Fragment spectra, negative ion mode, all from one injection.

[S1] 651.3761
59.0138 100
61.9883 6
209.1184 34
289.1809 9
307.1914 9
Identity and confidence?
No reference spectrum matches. Ranked ion formulas (unconfirmed): C36H51N4O7- 0.10. Low-mass fragments fit 59.0138 C2H3O2-. Energy setting: 27.5.

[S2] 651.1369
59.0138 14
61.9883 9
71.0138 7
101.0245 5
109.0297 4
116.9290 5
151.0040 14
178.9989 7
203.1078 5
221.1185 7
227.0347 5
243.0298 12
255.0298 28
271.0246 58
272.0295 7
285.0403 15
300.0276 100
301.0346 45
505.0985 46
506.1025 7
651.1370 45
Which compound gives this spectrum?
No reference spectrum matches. Formula: undetermined. Low-mass fragments fit 71.0138 C3H3O2-, 59.0138 C2H3O2-. Energy setting: 27.5.

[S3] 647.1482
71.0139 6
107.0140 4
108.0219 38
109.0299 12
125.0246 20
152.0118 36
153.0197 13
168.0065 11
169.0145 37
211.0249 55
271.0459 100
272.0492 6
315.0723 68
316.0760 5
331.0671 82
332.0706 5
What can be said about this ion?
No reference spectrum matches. Formula: undetermined. Low-mass fragments fit 125.0246 C6H5O3-, 109.0299 C6H5O2-, 71.0139 C3H3O2-. Energy setting: 27.5.

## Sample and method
Study organism: Quercus aliena var. acutiserrata
MS platform: Q Exactive
Data set: Reference metabolome of Quercus aliena var. acutiserrata, several tissues, redundant spectra removed
